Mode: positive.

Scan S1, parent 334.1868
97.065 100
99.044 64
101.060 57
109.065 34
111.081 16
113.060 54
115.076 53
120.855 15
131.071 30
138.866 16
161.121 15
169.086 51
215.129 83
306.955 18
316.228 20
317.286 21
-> Best ion formula, uncertain: C15H28NO7+. The call may need more than this one scan. (p = 0.81). Elutes at 10.6 min.
Annotated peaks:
215.129 C11H19O4+ (C4H9NO3 lost)
169.086 C9H13O3+ (C6H15NO4 lost)
161.121 C11H15N+•
131.071 C6H11O3+
115.076 C6H11O2+
113.060 C6H9O2+
111.081 C7H11O+
109.065 C7H9O+
101.060 C5H9O2+
99.044 C5H7O2+
97.065 C6H9O+

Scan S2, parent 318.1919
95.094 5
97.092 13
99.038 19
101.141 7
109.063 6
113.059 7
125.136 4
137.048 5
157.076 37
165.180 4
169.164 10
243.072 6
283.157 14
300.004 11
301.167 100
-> Best ion formula, uncertain: C15H28NO6+. A better scan would help confirm this. Elutes at 10.6 min.

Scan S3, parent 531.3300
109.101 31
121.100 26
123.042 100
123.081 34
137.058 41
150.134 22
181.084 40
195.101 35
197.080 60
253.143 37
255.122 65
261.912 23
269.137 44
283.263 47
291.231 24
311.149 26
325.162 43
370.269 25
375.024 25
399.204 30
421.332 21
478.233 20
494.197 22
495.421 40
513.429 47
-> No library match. Formula: undetermined. By mass alone: 123.081 C8H11O+, 109.101 C8H13+. Elutes at 10.6 min.

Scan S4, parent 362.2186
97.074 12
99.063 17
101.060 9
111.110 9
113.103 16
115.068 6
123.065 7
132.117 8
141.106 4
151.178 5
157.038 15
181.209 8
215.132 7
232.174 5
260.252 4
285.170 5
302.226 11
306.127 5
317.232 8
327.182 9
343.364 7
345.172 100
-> Best ion formula, uncertain: C17H32NO7+. A better scan would help confirm this. Elutes at 10.6 min.

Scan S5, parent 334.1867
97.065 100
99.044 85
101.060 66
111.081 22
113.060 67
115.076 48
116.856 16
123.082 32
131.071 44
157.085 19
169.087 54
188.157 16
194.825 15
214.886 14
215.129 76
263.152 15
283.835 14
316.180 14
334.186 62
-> Best ion formula, uncertain: C15H28NO7+. The call may need more than this one scan. (p = 0.80). Elutes at 10.7 min.
Annotated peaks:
334.186 precursor
263.152 C15H21NO3+•
215.129 C11H19O4+ (C4H9NO3 lost)
188.157 C14H20+•
169.087 C9H13O3+ (C6H15NO4 lost)
157.085 C8H13O3+ (C7H15NO4 lost)
131.071 C6H11O3+
123.082 C8H11O+
115.076 C6H11O2+
113.060 C6H9O2+
111.081 C7H11O+
101.060 C5H9O2+
99.044 C5H7O2+
97.065 C6H9O+

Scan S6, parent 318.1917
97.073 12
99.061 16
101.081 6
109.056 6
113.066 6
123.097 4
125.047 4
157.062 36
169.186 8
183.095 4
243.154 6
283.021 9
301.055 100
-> Ion formula C15H28NO6+; adduct and structure open. A better scan would help confirm this. Much of the strong signal is not assigned to this ion. Elutes at 10.8 min.

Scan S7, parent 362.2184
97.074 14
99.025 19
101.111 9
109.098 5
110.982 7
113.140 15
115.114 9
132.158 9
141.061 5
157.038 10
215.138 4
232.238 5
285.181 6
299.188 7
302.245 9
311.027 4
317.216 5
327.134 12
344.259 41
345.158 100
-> Best ion formula, uncertain: C17H32NO7+. A better scan would help confirm this. Elutes at 10.8 min.

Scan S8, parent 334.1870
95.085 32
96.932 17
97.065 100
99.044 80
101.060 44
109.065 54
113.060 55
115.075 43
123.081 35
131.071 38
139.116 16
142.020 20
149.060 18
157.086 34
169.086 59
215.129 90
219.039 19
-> Best ion formula, uncertain: C15H28NO7+. The call may need more than this one scan. (p = 0.79). Elutes at 10.9 min.
Annotated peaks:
215.129 C11H19O4+ (C4H9NO3 lost)
169.086 C9H13O3+ (C6H15NO4 lost)
157.086 C8H13O3+ (C7H15NO4 lost)
149.060 C9H9O2+ (C6H19NO5 lost)
131.071 C6H11O3+
123.081 C8H11O+
115.075 C6H11O2+
113.060 C6H9O2+
109.065 C7H9O+
101.060 C5H9O2+
99.044 C5H7O2+
97.065 C6H9O+
95.085 C7H11+

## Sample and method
MS platform: LTQ Velos ETD
Study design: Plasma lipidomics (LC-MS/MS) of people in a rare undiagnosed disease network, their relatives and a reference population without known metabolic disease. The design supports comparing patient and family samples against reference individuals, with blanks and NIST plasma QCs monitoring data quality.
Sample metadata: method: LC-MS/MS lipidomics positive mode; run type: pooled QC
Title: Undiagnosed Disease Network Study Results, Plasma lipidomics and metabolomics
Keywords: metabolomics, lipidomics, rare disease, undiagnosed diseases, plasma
